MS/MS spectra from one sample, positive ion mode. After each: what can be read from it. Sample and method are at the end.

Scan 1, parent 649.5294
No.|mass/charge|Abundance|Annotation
1|649.5261|100|C35H74N2O6P+ (precursor)
2|184.0721|54|C5H15NO4P+
3|124.9987|1|
4|589.2833|1|
-> Likely formula C35H73N2O6P ([M+H]+, ion C35H74N2O6P+). Class: Sphingolipids. Estimated probability 0.83. RT 284 s.

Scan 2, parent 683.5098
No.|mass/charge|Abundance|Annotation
1|683.5098|100|C36H73N2NaO6P+ (precursor)
2|624.4373|31|C33H64NNaO6P+ (loss of C3H9N)
3|500.4438|21|
4|623.3169|8|
5|643.2920|2|
6|567.2540|1|
7|622.3140|1|
8|511.1923|1|
9|623.4319|1|
10|510.1899|1|
11|146.9814|1|
12|460.4507|1|
13|681.3147|1|
-> Likely the lipid SM 31:1;O2 (C36H73N2O6P, [M+Na]+). Estimated probability 0.79. RT 290 s.

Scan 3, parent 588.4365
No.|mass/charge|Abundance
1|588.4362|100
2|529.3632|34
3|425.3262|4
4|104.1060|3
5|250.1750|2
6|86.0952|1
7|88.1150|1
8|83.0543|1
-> Mass differences fit C3H9N to 529.3632. Small ions: 104.1060 C5H14NO+. Ranked ion formulas (unconfirmed): C34H58N3O5+, score 0.13. RT 291 s.

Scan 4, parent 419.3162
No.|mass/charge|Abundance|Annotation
1|149.0223|100|C8H5O3+
2|419.3150|57|C26H43O4+ (precursor)
3|275.1638|21|C17H23O3+ (loss of C9H20O)
4|71.0865|18|
5|127.1478|16|C9H19+
6|85.1015|12|C6H13+
7|293.1741|10|C17H25O4+ (loss of C9H18)
8|57.0720|8|
9|167.0323|4|
10|121.0274|2|
11|376.9717|1|
12|363.1740|1|
-> [M+H]+ of C26H42O4; probably Diisononyl phthalate, CC(C)CCCCCCOC(=O)c1ccccc1C(=O)OCCCCCCC(C)C or a near isomer. Estimated probability 0.76. RT 295 s.
Candidates for C26H42O4 [M+H]+, with the chance of each: 0.76 Diisononyl phthalate, CC(C)CCCCCCOC(=O)c1ccccc1C(=O)OCCCCCCC(C)C | 0.08 Bis(3,5,5-trimethylhexyl) phthalate, CC(CCOC(=O)c1ccccc1C(=O)OCCC(C)CC(C)(C)C)CC(C)(C)C | 0.16 other

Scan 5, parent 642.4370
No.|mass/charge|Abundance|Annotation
1|625.4088|100|C38H57O7+ (loss of NH3)
2|642.4377|81|C38H60NO7+ (precursor)
3|105.0698|21|C8H9+
4|505.3487|13|
5|385.2963|11|C22H41O5+
6|601.4510|7|
7|606.2479|3|
-> Ion formula probably C38H60NO7+. Estimated probability 0.51. RT 299 s.
Candidates for C38H56O7 [M+NH4]+, with the chance of each: 0.10 CCCCCCCCCCCCCCCC(=O)OCC(O)C1OC(c2ccc(C)cc2)OC2COC(c3ccc(C)cc3)OC21 (in silico) | 0.90 other

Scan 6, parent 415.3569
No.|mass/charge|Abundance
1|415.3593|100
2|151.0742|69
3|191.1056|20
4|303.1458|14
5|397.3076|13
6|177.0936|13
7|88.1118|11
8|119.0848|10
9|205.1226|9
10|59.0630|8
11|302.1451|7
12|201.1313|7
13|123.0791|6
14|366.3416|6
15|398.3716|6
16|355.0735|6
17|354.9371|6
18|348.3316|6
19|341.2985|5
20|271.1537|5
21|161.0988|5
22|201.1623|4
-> Ion formula probably C28H47O2+. RT 305 s.

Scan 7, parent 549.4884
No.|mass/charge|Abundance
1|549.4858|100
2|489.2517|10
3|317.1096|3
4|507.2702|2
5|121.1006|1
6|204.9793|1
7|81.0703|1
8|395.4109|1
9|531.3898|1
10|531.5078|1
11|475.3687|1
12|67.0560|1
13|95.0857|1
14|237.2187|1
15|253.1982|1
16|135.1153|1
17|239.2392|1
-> Small ions: 121.1006 C9H13+, 95.0857 C7H11+, 81.0703 C6H9+. RT 306 s.

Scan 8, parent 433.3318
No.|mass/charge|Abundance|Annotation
1|433.3304|100|C27H45O4+ (precursor)
2|149.0222|52|C8H5O3+
3|71.0862|19|C5H11+
4|85.1012|16|C6H13+
5|141.1622|11|
6|275.1621|7|
7|289.1777|7|
8|57.0726|7|
9|307.1885|7|C18H27O4+ (loss of C9H18)
10|127.1490|6|C9H19+
11|293.1700|6|
12|167.0324|6|
13|415.3498|5|
14|372.9350|4|
15|121.0294|3|
16|416.2580|2|
17|415.3644|2|
18|59.0600|2|
19|99.1165|1|
20|136.0825|1|
21|163.0749|1|
-> Ion formula probably C27H45O4+. The call may need more than this one scan. Estimated probability 0.64. RT 307 s.

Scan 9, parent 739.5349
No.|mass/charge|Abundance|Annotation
1|739.5362|100|C39H77N2NaO7P+ (precursor)
2|680.4620|25|C36H68NNaO7P+ (loss of C3H9N)
3|556.4693|16|
4|697.5259|5|C37H75N2NaO6P+ (loss of C2H2O)
5|681.5502|4|
6|698.5297|2|
7|638.4534|2|
8|622.4817|2|
9|184.0713|1|
10|639.4573|1|
11|616.4053|1|
12|640.4678|1|
13|719.4968|1|
-> Likely the lipid SM 34:2;O3 (C39H77N2O7P, [M+Na]+). Estimated probability 0.79. RT 309 s.

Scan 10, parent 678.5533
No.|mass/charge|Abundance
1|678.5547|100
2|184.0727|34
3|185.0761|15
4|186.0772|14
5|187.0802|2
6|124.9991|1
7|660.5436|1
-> Ranked ion formulas (unconfirmed): C36H77N3O6P+, score 0.42. RT 310 s.

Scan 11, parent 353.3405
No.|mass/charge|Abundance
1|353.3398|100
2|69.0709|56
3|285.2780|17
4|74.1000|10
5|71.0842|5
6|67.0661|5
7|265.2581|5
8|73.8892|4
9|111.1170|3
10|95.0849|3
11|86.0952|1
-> Ion formula C23H45O2+; adduct and structure open. A better scan would help confirm this. RT 312 s.

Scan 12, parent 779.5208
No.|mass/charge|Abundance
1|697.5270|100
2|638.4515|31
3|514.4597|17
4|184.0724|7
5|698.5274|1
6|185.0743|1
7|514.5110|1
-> Ion formula probably C42H77NaO9P+. Another ion of the same compound would help confirm this. RT 313 s.

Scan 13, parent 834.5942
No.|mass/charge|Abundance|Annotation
1|834.5971|100|C44H84NO13+ (precursor)
2|816.5847|46|C44H82NO12+ (loss of H2O)
3|492.4788|43|C32H62NO2+
4|236.2356|8|C16H30N+
5|510.4901|8|C32H64NO3+
6|651.5350|6|C43H71O4+ (loss of CH13NO9)
7|474.4719|5|
8|184.0733|4|
9|775.5253|4|
10|462.4593|3|
11|776.4920|3|
12|264.2665|3|
13|697.5302|2|
14|775.4871|2|
15|672.5365|2|C38H74NO8+ (loss of C6H10O5)
16|715.4286|2|
17|654.5342|2|
18|649.5106|2|
19|831.9382|1|
20|774.5253|1|
21|749.4759|1|
22|282.2794|1|
-> A weak lead: Hex2Cer 32:1;O2, C44H83NO13, [M+H]+. Estimated probability 0.56. RT 313 s.

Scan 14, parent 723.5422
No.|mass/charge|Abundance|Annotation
1|723.5415|100|C39H77N2NaO6P+ (precursor)
2|664.4688|53|C36H68NNaO6P+ (loss of C3H9N)
3|540.4760|33|
4|146.9815|2|
5|721.2158|2|
6|500.4819|1|
7|518.4949|1|
8|86.0971|1|
-> A weak lead: SM 34:2;O2, C39H77N2O6P, [M+Na]+. Estimated probability 0.55. RT 320 s.

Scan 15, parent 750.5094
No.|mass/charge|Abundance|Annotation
1|750.5063|100|C40H74NNaO8P+ (precursor)
2|540.4772|30|
3|664.4701|19|
4|691.4313|12|C37H65NaO8P+ (loss of C3H9N)
5|567.4399|11|
6|184.0730|8|
7|723.5400|6|
8|724.5415|5|
9|500.4779|3|C32H63NNaO+
10|185.0762|2|
11|518.4872|2|
12|542.4819|2|
13|146.9824|2|C2H5NaO4P+
14|541.4838|2|
15|665.4714|1|
16|545.4615|1|
17|720.5055|1|
18|518.5049|1|
19|701.5503|1|
20|496.3362|1|
21|725.5527|1|
22|701.4867|1|
-> Likely the lipid PC 32:3 (C40H74NO8P, [M+Na]+). Estimated probability 0.90. RT 320 s.

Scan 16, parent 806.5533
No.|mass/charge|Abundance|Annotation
1|806.5568|100|C42H81NO11P+ (precursor)
2|724.5445|23|C38H79NO9P+ (loss of C4H2O2)
3|184.0731|18|C5H15NO4P+
4|661.4677|7|
5|665.4724|5|C35H70O9P+ (loss of C7H11NO2)
6|650.4387|4|C33H65NO9P+ (loss of C9H16O2)
7|537.3408|4|
8|550.3533|3|
9|621.4383|3|
10|541.4781|2|
11|222.0884|2|C8H17NO4P+
12|723.5392|2|
13|606.4164|2|
14|341.1224|2|C16H21O8+
15|664.4701|1|
16|690.4762|1|
17|747.4974|1|
18|478.3297|1|C24H49NO6P+
19|649.4240|1|
20|666.4261|1|
21|104.1073|1|
22|569.3341|1|
-> Ion formula probably C42H81NO11P+. Estimated probability 0.51. RT 321 s.

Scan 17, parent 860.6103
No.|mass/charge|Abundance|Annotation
1|860.6105|100|C46H86NO13+ (precursor)
2|842.5983|92|C46H84NO12+ (loss of H2O)
3|518.4933|91|C34H64NO2+
4|262.2527|28|C18H32N+
5|536.5049|16|C34H66NO3+
6|500.4833|13|C34H62NO+
7|680.5507|5|
8|488.4839|4|C33H62NO+
9|800.5276|4|
10|723.5358|4|C42H75O9+ (loss of C4H11NO4)
11|184.0721|3|
12|830.5120|3|
13|413.2678|3|
14|675.5327|3|
15|264.2696|3|
16|280.2632|2|
17|664.4700|2|
18|843.5330|2|
19|723.5558|2|
20|502.4959|2|
21|724.5399|2|
22|250.2532|2|
-> A weak lead: Hex2Cer 34:2;O2, C46H85NO13, [M+H]+. Estimated probability 0.82. RT 324 s.

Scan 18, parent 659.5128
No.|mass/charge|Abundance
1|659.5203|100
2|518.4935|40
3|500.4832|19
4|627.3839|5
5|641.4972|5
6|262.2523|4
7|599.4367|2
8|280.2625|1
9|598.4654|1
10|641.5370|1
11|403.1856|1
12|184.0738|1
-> Mass differences fit C2H8NO4P to 518.4935. Ranked ion formulas (unconfirmed): C36H72N2O6P+, score 0.57. The first would be C36H71N2O6P as [M+H]+. Assuming C36H72N2O6P+: assigned ions: 641.4972 C36H70N2O5P+, 518.4935 C34H64NO2+, 500.4832 C34H62NO+, 262.2523 C18H32N+. RT 328 s.

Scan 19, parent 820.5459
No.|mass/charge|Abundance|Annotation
1|820.5455|100|C44H80NNaO9P+ (precursor)
2|637.4788|15|
3|761.4690|13|C41H71NaO9P+ (loss of C3H9N)
4|184.0734|3|
5|689.5679|1|
6|652.4804|1|
7|615.4918|1|
8|711.5333|1|
9|489.2384|1|C25H39NaO6P+
10|761.5154|1|
-> Likely formula C44H80NO9P ([M+Na]+, ion C44H80NNaO9P+). Class: Glycerophospholipids. A better scan would help confirm this. Estimated probability 0.88. RT 334 s.

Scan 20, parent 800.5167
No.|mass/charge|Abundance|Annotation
1|800.5214|100|C44H76NNaO8P+ (precursor)
2|617.4520|16|
3|741.4446|16|C41H67NaO8P+ (loss of C3H9N)
4|184.0722|3|
5|595.4696|2|
6|613.4733|1|
7|146.9807|1|C2H5NaO4P+
8|742.4568|1|
9|782.5648|1|
10|742.5464|1|
11|513.2403|1|
12|797.9389|1|
13|770.5283|1|
14|737.4852|1|C43H71NaO6P+ (loss of CH5NO2)
15|185.0756|1|
-> A weak lead: PC 36:6, C44H76NO8P, [M+Na]+. Estimated probability 0.60. RT 337 s.

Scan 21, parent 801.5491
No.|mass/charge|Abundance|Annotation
1|219.1751|100|C15H23O+
2|801.5535|69|C48H73N4O6+ (precursor)
3|784.5280|15|C48H70N3O6+ (loss of NH3)
4|728.4650|2|
5|203.1428|2|
-> Tentatively Irganox 3114, CC(C)(C)c1cc(Cn2c(=O)n(Cc3cc(C(C)(C)C)c(O)c(C(C)(C)C)c3)c(=O)n(Cc3cc(C(C)(C)C)c(O)c(C(C)(C)C)c3)c2=O)cc(C(C)(C)C)c1O (C48H69N3O6, [M+NH4]+). Estimated probability 0.65. RT 342 s.
Candidates for C48H69N3O6 [M+NH4]+, with the chance of each: 0.65 Irganox 3114, CC(C)(C)c1cc(Cn2c(=O)n(Cc3cc(C(C)(C)C)c(O)c(C(C)(C)C)c3)c(=O)n(Cc3cc(C(C)(C)C)c(O)c(C(C)(C)C)c3)c2=O)cc(C(C)(C)C)c1O | 0.35 other

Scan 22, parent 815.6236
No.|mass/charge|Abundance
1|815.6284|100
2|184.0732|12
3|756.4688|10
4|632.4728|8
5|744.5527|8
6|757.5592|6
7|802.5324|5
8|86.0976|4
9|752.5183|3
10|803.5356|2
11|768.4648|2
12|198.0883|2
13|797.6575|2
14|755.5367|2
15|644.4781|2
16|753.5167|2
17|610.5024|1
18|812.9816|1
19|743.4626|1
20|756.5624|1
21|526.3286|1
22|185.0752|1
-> Ion formula probably C45H88N2O8P+. A better scan would help confirm this. RT 345 s.

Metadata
Source: Homo sapiens
Preparation in this study: Serum lipid extraction.
Material: serum
Clinical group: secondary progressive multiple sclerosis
Method: LC-QTOF positive mode
Data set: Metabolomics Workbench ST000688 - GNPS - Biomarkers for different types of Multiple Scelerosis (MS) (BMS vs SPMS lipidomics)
